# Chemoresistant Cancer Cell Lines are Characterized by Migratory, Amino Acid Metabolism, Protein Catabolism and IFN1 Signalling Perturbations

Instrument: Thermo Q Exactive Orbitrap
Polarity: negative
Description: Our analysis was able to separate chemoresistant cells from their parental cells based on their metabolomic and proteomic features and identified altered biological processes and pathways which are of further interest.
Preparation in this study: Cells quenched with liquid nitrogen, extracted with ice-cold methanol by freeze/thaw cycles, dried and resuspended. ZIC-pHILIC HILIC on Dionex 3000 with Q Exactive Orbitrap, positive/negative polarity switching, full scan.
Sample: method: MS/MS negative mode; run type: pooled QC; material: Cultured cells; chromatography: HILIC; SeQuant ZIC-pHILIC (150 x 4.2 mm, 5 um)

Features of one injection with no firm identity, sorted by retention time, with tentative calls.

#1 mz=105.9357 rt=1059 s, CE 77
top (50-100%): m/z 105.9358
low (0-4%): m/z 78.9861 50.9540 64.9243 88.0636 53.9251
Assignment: Reads as inorganic or metal-containing ion.

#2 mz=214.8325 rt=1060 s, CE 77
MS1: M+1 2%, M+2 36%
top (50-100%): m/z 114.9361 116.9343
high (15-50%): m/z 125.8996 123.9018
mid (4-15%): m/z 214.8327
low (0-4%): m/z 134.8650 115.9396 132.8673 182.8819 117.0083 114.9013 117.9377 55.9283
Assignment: Reads as inorganic or metal-containing ion.

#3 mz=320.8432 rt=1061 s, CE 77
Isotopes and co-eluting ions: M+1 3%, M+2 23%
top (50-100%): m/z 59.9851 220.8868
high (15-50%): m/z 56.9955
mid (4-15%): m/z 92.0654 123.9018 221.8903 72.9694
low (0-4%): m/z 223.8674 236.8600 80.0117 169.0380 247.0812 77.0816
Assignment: Reads as inorganic or metal-containing ion.

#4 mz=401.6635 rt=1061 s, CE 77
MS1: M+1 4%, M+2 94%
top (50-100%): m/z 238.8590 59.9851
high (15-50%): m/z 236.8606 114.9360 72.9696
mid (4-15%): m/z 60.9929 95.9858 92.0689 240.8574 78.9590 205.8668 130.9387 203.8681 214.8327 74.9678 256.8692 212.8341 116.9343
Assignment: Reads as inorganic or metal-containing ion.

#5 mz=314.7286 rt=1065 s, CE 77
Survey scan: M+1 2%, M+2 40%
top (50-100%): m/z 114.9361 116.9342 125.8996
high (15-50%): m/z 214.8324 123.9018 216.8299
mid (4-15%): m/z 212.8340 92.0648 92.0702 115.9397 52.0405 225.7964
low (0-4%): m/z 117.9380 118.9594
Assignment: Reads as inorganic or metal-containing ion.

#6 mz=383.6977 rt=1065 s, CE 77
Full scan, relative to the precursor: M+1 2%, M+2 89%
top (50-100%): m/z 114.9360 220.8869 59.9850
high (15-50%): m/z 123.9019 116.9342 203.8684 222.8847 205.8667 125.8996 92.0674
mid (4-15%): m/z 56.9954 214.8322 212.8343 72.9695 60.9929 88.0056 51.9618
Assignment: Reads as inorganic or metal-containing ion.

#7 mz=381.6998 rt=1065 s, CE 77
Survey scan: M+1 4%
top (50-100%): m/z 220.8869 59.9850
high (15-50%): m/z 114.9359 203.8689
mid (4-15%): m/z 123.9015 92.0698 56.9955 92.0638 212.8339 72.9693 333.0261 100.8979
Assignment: Reads as inorganic or metal-containing ion.

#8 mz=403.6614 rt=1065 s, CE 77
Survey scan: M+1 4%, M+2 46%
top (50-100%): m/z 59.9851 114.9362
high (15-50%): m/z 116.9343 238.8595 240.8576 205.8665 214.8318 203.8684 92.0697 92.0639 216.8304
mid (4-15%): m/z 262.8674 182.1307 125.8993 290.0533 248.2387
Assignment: Reads as inorganic or metal-containing ion.

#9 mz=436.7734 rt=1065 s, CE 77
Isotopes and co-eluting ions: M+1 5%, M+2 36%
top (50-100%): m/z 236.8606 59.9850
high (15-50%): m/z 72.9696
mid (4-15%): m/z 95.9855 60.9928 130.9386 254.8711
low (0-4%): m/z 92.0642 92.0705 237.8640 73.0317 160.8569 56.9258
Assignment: Reads as inorganic or metal-containing ion.

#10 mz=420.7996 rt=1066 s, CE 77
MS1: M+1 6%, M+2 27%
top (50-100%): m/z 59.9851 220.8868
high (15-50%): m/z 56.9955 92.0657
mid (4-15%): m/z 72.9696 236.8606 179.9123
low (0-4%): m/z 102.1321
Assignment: Reads as inorganic or metal-containing ion.

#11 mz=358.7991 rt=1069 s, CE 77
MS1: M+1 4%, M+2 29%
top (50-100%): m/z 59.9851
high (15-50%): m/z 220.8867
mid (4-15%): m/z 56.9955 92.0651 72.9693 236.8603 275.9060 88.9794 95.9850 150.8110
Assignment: Reads as inorganic or metal-containing ion.

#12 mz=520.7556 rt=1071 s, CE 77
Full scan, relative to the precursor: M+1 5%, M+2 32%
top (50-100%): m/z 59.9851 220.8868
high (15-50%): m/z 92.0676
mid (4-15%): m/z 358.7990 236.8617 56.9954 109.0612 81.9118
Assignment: Reads as inorganic or metal-containing ion.

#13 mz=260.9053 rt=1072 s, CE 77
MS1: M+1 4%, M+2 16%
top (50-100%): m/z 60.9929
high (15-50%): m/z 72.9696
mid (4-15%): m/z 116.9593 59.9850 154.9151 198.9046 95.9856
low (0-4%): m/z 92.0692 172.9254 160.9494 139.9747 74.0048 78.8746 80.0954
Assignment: Reads as inorganic or metal-containing ion.

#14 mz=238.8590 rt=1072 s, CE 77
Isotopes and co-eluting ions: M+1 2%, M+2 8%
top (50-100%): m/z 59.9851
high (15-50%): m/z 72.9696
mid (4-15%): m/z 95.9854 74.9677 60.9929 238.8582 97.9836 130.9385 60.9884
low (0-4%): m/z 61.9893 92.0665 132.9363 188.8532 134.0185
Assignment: Reads as inorganic or metal-containing ion.

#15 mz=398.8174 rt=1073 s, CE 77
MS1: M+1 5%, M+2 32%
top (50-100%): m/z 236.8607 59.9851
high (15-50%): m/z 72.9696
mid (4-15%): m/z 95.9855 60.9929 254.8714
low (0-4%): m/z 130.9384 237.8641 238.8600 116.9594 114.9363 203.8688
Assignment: Reads as inorganic or metal-containing ion.

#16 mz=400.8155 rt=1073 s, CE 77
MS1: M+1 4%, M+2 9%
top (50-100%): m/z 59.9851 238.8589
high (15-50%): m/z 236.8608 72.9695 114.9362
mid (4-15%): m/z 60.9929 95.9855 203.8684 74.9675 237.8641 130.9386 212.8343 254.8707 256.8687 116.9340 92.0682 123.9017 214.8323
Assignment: Reads as inorganic or metal-containing ion.

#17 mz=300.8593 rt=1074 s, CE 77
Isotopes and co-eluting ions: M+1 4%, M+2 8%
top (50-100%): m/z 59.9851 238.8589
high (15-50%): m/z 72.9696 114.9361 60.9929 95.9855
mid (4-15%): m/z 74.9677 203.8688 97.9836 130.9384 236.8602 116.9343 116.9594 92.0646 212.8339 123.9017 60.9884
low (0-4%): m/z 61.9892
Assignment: Reads as inorganic or metal-containing ion.

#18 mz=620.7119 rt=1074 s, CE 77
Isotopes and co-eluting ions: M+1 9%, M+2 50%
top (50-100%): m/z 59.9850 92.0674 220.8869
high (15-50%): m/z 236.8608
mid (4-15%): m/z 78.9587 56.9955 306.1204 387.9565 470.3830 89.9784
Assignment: Reads as inorganic or metal-containing ion.

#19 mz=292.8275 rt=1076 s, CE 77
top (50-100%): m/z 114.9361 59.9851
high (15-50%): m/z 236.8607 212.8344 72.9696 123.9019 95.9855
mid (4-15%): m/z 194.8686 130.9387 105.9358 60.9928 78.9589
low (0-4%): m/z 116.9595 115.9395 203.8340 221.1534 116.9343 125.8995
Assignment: Reads as inorganic or metal-containing ion. The spectrum may be mixed.

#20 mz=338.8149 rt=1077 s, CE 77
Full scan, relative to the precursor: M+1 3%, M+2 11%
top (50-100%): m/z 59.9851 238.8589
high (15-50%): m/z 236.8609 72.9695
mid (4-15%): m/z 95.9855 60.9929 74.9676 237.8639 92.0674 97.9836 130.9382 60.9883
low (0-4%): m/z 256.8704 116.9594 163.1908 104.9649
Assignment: Reads as inorganic or metal-containing ion.

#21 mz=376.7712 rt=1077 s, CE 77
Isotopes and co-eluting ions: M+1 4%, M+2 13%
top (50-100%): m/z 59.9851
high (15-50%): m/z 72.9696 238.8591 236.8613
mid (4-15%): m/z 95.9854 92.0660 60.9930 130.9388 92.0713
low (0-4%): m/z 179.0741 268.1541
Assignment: Reads as inorganic or metal-containing ion.

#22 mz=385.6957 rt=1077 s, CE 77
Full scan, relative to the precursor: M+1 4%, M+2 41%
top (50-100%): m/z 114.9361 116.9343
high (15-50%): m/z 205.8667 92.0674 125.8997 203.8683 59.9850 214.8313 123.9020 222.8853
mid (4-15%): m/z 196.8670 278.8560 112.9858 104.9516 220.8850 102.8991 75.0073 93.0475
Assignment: Reads as inorganic or metal-containing ion.

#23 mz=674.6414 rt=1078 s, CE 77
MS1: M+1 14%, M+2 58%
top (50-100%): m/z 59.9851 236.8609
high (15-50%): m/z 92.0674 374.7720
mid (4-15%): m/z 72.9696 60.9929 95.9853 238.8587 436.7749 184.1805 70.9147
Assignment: Reads as inorganic or metal-containing ion.

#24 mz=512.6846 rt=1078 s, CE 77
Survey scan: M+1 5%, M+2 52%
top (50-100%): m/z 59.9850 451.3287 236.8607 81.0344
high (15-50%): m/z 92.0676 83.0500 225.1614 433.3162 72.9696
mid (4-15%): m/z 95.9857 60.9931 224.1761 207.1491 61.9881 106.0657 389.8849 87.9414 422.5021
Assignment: No formula scored well. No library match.

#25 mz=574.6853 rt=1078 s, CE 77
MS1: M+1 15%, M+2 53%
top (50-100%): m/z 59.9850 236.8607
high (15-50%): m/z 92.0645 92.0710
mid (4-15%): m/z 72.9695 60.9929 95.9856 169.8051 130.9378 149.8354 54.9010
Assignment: Reads as inorganic or metal-containing ion.
